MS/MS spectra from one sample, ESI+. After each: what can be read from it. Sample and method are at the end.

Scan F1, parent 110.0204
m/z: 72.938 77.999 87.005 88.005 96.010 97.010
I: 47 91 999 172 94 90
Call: Probably not a sample metabolite as such: magnesium adduct ion, MgC2H4N3O+. This scan alone may not settle the call. tR 5.5 min.

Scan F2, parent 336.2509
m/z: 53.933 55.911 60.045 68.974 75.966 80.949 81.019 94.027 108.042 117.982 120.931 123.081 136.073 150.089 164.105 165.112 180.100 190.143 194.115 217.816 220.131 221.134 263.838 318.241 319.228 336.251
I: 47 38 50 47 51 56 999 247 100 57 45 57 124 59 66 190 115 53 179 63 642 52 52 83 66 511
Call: Likely formula C18H35NO3 ([M+Na]+, ion C18H35NNaO3+). This scan alone may not settle the call. tR 5.3 min.
Annotated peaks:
  336.251 = C18H35NNaO3+ precursor
  318.241 = C18H33NNaO2+ (loss of H2O)
  220.131 = C11H19NNaO2+
  194.115 = C9H17NNaO2+
  180.100 = C8H15NNaO2+
  164.105 = C8H15NNaO+
  150.089 = C7H13NNaO+
  136.073 = C6H11NNaO+
  123.081 = C8H11O+
  108.042 = C4H7NNaO+
  94.027 = C3H5NNaO+
  60.045 = C2H6NO+

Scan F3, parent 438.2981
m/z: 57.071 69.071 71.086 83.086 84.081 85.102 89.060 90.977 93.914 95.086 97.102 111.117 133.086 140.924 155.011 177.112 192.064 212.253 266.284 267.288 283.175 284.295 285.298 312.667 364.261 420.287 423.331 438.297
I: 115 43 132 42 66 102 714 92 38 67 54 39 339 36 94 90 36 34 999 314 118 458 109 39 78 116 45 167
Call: Probably LPE O-16:1, C21H44NO6P, as [M+H]+. This scan alone may not settle the call. tR 5.4 min.
Annotated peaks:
  438.297 = C21H45NO6P+ precursor
  364.261 = C18H39NO4P+ (loss of C3H6O2)
  284.295 = C18H38NO+
  266.284 = C18H36N+
  155.011 = C3H8O5P+
  97.102 = C7H13+
  95.086 = C7H11+
  85.102 = C6H13+
  84.081 = C5H10N+
  83.086 = C6H11+
  71.086 = C5H11+
  69.071 = C5H9+
  57.071 = C4H9+

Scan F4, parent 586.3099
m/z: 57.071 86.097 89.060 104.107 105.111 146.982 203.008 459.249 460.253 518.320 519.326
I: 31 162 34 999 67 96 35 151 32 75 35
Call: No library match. No formula scored well. Low-mass fragments fit 104.107 C5H14NO+, 86.097 C5H12N+. tR 5.3 min.

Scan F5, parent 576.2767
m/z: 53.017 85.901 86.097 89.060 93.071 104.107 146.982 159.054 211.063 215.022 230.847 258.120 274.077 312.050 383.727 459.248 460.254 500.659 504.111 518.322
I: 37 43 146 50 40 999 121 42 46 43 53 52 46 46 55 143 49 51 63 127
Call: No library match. No formula scored well. Low-mass fragments fit 104.107 C5H14NO+, 89.060 C4H9O2+, 86.097 C5H12N+. tR 5.3 min.

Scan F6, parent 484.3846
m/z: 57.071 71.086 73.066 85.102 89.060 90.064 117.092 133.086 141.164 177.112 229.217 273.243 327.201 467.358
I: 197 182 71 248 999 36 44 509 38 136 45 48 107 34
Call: Tentatively CCCCCCCCCCOCCOCCOCCOCCOCCOCCOCCO or a related isomer (C24H50O8, [M+NH4]+). Class: Organooxygen compounds. tR 5.4 min.
Annotated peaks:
  327.201 = C14H31O8+
  229.217 = C14H29O2+
  177.112 = C8H17O4+
  133.086 = C6H13O3+
  117.092 = C6H13O2+
  89.060 = C4H9O2+
  85.102 = C6H13+
  73.066 = C4H9O+
  71.086 = C5H11+
  57.071 = C4H9+
Candidates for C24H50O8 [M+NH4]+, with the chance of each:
  CCCCCCCCCCOCCOCCOCCOCCOCCOCCOCCO (67%)
  other (33%)

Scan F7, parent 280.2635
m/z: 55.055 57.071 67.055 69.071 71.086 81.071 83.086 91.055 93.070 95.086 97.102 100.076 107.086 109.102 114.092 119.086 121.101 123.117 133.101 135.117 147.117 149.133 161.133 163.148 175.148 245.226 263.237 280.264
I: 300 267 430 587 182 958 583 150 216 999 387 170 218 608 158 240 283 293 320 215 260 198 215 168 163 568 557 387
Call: Tentatively the lipid FA 18:2 amide (C18H33NO, [M+H]+). tR 5.3 min.
Annotated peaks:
  280.264 = C18H34NO+ precursor
  263.237 = C18H31O+ (loss of NH3)
  245.226 = C18H29+ (loss of H2O + NH3)
  163.148 = C12H19+
  149.133 = C11H17+
  147.117 = C11H15+
  135.117 = C10H15+
  133.101 = C10H13+
  123.117 = C9H15+
  121.101 = C9H13+
  119.086 = C9H11+
  114.092 = C6H12NO+
  109.102 = C8H13+
  107.086 = C8H11+
  100.076 = C5H10NO+
  97.102 = C7H13+
  95.086 = C7H11+
  93.070 = C7H9+
  91.055 = C7H7+
  83.086 = C6H11+
  81.071 = C6H9+
  71.086 = C5H11+
  69.071 = C5H9+
  67.055 = C5H7+
  57.071 = C4H9+
  55.055 = C4H7+

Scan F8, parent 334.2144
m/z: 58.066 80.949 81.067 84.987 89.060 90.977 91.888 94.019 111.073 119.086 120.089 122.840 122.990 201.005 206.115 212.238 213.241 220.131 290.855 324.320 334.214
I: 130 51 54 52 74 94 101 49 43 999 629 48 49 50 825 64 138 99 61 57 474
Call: Ion formula probably C18H33KNO2+. Another ion of the same compound would help confirm this. tR 5.4 min.

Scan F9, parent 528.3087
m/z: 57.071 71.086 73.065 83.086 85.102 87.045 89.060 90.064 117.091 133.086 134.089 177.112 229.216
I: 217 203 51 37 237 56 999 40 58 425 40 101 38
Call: Ion formula probably C27H47NO7P+. Class: Glycerophospholipids. This scan alone may not settle the call. tR 5.3 min.
Annotated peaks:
  117.091 = C6H13O2+
  87.045 = C4H7O2+
  85.102 = C6H13+
  73.065 = C4H9O+
  71.086 = C5H11+
  57.071 = C4H9+

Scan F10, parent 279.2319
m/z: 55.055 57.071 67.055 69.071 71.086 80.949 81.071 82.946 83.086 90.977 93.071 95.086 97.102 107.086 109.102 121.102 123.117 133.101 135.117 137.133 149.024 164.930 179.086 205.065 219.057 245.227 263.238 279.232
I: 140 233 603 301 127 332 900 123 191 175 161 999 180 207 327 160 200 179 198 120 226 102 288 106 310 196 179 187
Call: Tentatively the lipid FA 18:2;O (C18H32O3, [M+H-H2O]+). tR 5.4 min.
Annotated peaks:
  279.232 = C18H31O2+ precursor
  137.133 = C10H17+
  135.117 = C10H15+
  133.101 = C10H13+
  123.117 = C9H15+
  121.102 = C9H13+
  109.102 = C8H13+
  107.086 = C8H11+
  97.102 = C7H13+
  95.086 = C7H11+
  93.071 = C7H9+
  83.086 = C6H11+
  81.071 = C6H9+
  71.086 = C5H11+
  69.071 = C5H9+
  67.055 = C5H7+
  57.071 = C4H9+
  55.055 = C4H7+

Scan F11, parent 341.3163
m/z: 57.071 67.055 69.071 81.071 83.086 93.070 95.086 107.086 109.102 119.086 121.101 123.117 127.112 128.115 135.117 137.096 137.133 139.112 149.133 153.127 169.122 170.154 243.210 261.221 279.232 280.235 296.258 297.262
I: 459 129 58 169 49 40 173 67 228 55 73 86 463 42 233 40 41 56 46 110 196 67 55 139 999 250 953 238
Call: Ion formula probably C20H41N2O2+. tR 5.3 min.
Annotated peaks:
  296.258 = C18H34NO2+ (loss of C2H7N)
  170.154 = C10H20NO+
  169.122 = C10H17O2+
  153.127 = C10H17O+
  149.133 = C11H17+
  139.112 = C9H15O+
  137.133 = C10H17+
  135.117 = C10H15+
  127.112 = C8H15O+
  123.117 = C9H15+
  121.101 = C9H13+
  119.086 = C9H11+
  109.102 = C8H13+
  107.086 = C8H11+
  95.086 = C7H11+
  93.070 = C7H9+
  83.086 = C6H11+
  81.071 = C6H9+
  69.071 = C5H9+
  67.055 = C5H7+
  57.071 = C4H9+

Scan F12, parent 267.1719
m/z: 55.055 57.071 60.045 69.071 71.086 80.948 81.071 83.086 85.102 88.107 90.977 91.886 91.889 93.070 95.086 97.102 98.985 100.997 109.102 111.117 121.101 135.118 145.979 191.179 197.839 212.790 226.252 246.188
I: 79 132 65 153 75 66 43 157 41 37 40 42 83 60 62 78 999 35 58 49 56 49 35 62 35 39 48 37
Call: Tentatively Tributyl phosphate, CCCCOP(=O)(OCCCC)OCCCC (C12H27O4P, [M+H]+). Class: Organic phosphoric acids and derivatives. tR 5.4 min.
Annotated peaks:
  135.118 = C10H15+
  121.101 = C9H13+
  111.117 = C8H15+
  109.102 = C8H13+
  98.985 = H4O4P+
  97.102 = C7H13+
  95.086 = C7H11+
  93.070 = C7H9+
  85.102 = C6H13+
  83.086 = C6H11+
  81.071 = C6H9+
  71.086 = C5H11+
  69.071 = C5H9+
  57.071 = C4H9+
  55.055 = C4H7+
Candidates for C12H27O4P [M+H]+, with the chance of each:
  Tributyl phosphate, CCCCOP(=O)(OCCCC)OCCCC (58%)
  Triisobutyl phosphate, CC(C)COP(=O)(OCC(C)C)OCC(C)C (6%)
  other (36%)

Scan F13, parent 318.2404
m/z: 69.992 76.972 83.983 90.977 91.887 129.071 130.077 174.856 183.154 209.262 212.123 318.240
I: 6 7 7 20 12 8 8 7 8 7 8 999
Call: Composition C18H33NNaO2+; not identified further. Another ion of the same compound would help confirm this. tR 5.5 min.

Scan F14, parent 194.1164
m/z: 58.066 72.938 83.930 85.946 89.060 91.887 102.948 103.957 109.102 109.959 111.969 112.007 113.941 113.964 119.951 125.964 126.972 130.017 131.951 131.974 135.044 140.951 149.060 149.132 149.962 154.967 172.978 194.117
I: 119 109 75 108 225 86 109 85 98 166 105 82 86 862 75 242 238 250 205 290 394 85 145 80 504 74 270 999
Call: Reads as inorganic or metal-containing ion. This scan alone may not settle the call. tR 5.4 min.

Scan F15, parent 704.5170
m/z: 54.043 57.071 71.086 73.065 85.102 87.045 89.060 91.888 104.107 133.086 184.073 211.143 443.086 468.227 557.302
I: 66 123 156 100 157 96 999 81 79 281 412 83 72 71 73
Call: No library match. No formula scored well. Low-mass fragments fit 133.086 C6H13O3+, 104.107 C5H14NO+, 89.060 C4H9O2+, 87.045 C4H7O2+, 85.102 C6H13+, 73.065 C4H9O+. tR 5.3 min.

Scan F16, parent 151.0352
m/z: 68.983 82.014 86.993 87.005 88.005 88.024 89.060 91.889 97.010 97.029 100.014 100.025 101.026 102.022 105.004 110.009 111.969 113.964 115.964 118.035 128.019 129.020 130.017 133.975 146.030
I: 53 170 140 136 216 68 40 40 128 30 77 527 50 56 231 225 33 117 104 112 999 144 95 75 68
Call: Probably not a sample metabolite as such: magnesium adduct ion, MgC5H7N2O2+. tR 5.4 min.

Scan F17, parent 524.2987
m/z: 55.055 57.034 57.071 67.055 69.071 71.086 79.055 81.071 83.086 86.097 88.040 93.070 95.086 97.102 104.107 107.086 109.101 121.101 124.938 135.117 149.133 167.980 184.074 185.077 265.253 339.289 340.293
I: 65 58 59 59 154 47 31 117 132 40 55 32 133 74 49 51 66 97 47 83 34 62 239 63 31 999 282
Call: Likely formula C24H46NO9P ([M+H]+, ion C24H47NO9P+). Class: Glycerophospholipids. tR 5.3 min.
Annotated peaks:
  339.289 = C21H39O3+
  184.074 = C5H15NO4P+
  135.117 = C10H15+
  121.101 = C9H13+
  109.101 = C8H13+
  107.086 = C8H11+
  104.107 = C5H14NO+
  97.102 = C7H13+
  95.086 = C7H11+
  88.040 = C3H6NO2+
  83.086 = C6H11+
  81.071 = C6H9+
  71.086 = C5H11+
  69.071 = C5H9+
  67.055 = C5H7+
  57.071 = C4H9+
  57.034 = C3H5O+
  55.055 = C4H7+

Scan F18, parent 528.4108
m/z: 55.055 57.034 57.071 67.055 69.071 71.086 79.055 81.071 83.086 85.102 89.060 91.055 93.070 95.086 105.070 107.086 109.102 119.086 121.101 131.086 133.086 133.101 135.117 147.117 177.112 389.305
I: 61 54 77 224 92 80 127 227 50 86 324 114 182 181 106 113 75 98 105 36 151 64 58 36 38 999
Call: Ion formula probably C26H58NO9+. This scan alone may not settle the call. tR 5.4 min.
Annotated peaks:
  135.117 = C10H15+
  133.101 = C10H13+
  133.086 = C6H13O3+
  121.101 = C9H13+
  119.086 = C9H11+
  109.102 = C8H13+
  107.086 = C8H11+
  105.070 = C8H9+
  95.086 = C7H11+
  93.070 = C7H9+
  91.055 = C7H7+
  89.060 = C4H9O2+
  85.102 = C6H13+
  83.086 = C6H11+
  81.071 = C6H9+
  79.055 = C6H7+
  71.086 = C5H11+
  69.071 = C5H9+
  67.055 = C5H7+
  57.071 = C4H9+
  57.034 = C3H5O+
  55.055 = C4H7+

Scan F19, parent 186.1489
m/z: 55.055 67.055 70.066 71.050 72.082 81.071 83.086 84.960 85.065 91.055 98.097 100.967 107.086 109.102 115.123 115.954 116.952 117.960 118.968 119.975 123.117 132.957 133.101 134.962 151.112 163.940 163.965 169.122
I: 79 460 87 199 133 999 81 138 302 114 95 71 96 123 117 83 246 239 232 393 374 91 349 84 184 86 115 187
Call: Likely formula C10H16O2 ([M+NH4]+, ion C10H20NO2+). tR 5.3 min.
Annotated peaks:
  169.122 = C10H17O2+ (loss of NH3)
  151.112 = C10H15O+ (loss of H2O + NH3)
  133.101 = C10H13+ (loss of 2 H2O + NH3)
  123.117 = C9H15+ (loss of CH5NO2)
  109.102 = C8H13+ (loss of C2H7NO2)
  107.086 = C8H11+ (loss of C2H9NO2)
  91.055 = C7H7+ (loss of C3H13NO2)
  85.065 = C5H9O+
  83.086 = C6H11+
  81.071 = C6H9+
  71.050 = C4H7O+
  67.055 = C5H7+
  55.055 = C4H7+

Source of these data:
Organism: Homo sapiens
Mass spectrometer: Q Exactive
Study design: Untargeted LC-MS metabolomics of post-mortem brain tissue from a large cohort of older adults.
Sample: material: brain tissue
Project: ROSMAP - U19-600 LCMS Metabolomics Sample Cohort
Keywords: brain
